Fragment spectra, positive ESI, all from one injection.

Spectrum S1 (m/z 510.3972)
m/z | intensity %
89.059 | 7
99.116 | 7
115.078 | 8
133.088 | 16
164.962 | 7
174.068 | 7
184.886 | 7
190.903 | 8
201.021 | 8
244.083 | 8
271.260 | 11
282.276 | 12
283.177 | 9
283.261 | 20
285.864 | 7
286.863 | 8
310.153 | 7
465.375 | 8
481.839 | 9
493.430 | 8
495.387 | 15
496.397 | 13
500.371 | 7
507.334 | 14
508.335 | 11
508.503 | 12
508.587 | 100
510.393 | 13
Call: By mass alone: 99.116 C7H15+, 89.059 C4H9O2+. Retention time: 9.2 min.

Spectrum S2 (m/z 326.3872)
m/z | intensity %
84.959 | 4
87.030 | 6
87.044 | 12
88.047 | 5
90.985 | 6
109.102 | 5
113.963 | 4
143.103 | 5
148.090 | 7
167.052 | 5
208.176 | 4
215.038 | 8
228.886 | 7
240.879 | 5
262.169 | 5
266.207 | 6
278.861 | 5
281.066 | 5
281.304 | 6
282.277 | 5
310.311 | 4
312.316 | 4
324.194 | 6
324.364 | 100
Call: By mass alone: 109.102 C8H13+, 87.044 C4H7O2+. Retention time: 9.2 min.

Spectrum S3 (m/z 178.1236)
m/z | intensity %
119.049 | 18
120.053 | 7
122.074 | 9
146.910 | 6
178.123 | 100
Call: Best ion formula, uncertain: C11H16NO+. This scan alone may not settle the call. Retention time: 9.4 min.

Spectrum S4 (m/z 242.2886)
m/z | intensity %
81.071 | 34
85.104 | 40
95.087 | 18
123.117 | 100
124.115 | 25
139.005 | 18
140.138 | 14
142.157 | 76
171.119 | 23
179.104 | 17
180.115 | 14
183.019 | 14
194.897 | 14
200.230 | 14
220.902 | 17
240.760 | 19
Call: Unknown. Retention time: 9.4 min.

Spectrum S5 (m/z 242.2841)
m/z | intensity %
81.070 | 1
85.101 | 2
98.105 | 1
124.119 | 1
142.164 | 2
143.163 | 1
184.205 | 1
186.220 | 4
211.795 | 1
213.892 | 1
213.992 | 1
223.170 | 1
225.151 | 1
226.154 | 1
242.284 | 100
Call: Ion formula C16H36N+; adduct and structure open. Retention time: 9.4 min.

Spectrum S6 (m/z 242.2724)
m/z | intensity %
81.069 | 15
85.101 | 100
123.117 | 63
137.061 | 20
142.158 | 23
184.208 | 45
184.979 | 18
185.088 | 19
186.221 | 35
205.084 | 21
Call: No confident match or formula. Retention time: 9.5 min.

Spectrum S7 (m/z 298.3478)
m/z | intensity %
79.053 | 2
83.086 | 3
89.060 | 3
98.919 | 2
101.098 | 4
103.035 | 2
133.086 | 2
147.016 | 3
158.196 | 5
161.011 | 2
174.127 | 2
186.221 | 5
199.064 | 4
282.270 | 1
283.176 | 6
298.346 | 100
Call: Best ion formula, uncertain: C20H44N+. This scan alone may not settle the call. Retention time: 9.6 min.

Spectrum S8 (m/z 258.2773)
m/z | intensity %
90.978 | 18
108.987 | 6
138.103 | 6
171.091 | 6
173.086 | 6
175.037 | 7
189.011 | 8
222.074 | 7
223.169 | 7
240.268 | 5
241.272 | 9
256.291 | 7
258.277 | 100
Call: Best ion formula, uncertain: C16H36NO+. This scan alone may not settle the call. Retention time: 9.6 min.

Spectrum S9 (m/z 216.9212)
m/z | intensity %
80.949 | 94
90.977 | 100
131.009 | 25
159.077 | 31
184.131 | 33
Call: Probably not a sample metabolite as such: salt cluster ion, C2H2O4ClNa4+. This scan alone may not settle the call. Retention time: 9.7 min.

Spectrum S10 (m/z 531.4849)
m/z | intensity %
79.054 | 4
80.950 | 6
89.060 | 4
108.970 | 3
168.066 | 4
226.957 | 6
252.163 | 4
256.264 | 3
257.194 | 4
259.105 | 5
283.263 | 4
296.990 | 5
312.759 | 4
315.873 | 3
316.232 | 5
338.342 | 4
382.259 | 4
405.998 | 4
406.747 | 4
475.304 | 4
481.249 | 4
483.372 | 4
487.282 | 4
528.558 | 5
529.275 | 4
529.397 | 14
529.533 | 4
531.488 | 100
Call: Best ion formula, uncertain: C32H64N2NaO2+. Another ion of the same compound would help confirm this. Retention time: 9.7 min.

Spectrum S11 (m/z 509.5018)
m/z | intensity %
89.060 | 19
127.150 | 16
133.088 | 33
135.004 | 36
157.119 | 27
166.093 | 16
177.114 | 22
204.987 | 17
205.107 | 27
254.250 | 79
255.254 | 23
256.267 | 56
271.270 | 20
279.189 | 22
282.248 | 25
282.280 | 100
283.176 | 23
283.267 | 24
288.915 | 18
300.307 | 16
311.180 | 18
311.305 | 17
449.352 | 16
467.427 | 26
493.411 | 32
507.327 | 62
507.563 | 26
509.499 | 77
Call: Best ion formula, uncertain: C32H65N2O2+. This scan alone may not settle the call. Retention time: 9.8 min.

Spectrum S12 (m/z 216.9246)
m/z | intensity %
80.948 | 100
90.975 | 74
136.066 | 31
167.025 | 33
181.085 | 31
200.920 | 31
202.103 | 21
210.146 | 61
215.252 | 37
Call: Probably not a sample metabolite as such: salt cluster ion, C2O2ClF3Na3+. This scan alone may not settle the call. Retention time: 9.8 min.

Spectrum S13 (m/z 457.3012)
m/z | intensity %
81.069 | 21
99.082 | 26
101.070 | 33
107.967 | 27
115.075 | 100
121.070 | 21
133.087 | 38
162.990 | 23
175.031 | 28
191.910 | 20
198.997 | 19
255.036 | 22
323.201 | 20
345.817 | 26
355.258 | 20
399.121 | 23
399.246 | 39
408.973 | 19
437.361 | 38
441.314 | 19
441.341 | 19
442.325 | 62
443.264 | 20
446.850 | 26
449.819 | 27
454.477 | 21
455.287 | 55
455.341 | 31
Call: By mass alone: 133.087 C6H13O3+, 101.070 C4H9N2O+, 81.069 C6H9+. Retention time: 9.9 min.

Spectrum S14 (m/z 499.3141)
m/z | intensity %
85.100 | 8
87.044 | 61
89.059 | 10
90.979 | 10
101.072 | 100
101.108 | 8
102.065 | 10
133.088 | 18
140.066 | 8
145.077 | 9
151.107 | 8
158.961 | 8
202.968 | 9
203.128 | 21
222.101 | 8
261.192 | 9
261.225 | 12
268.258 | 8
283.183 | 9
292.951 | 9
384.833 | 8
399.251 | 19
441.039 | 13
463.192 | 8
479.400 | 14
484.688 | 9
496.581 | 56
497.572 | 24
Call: By mass alone: 151.107 C5H15N2O3+, 102.065 C3H8N3O+, 101.108 C5H13N2+, 89.059 C4H9O2+, 87.044 C4H7O2+, 85.100 C6H13+. Retention time: 9.9 min.

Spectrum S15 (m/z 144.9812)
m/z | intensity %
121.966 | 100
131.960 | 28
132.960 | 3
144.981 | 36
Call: Reads as inorganic or metal-containing ion. Retention time: 9.9 min.

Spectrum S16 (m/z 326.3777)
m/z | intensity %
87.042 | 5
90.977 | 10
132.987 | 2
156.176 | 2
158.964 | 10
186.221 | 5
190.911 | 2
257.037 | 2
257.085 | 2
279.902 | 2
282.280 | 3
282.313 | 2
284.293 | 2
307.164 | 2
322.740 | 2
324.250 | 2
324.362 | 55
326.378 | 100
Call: Best ion formula, uncertain: C22H48N+. Retention time: 10.0 min.

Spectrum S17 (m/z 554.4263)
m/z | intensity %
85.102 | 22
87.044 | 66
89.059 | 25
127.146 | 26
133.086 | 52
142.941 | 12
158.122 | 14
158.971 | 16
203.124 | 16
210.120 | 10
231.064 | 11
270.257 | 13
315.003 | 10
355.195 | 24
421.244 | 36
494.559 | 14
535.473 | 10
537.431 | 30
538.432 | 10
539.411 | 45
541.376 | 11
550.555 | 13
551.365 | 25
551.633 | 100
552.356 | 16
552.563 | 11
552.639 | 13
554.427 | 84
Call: Best ion formula, uncertain: C28H60NO9+. Retention time: 10.0 min.

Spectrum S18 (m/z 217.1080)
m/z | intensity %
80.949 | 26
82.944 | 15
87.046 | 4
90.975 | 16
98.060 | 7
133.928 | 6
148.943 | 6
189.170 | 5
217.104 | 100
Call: Reads as inorganic or metal-containing ion. Retention time: 10.1 min.

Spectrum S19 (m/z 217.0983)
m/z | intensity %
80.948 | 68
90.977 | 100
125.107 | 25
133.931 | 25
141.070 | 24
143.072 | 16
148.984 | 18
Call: By mass alone: 141.070 C11H9+. Retention time: 10.2 min.

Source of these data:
Acquired on: maXis
Study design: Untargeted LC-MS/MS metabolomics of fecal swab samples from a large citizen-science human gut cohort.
Run type: blank
Title: AmericanGut3K dataset
Keywords: Fecal
Repository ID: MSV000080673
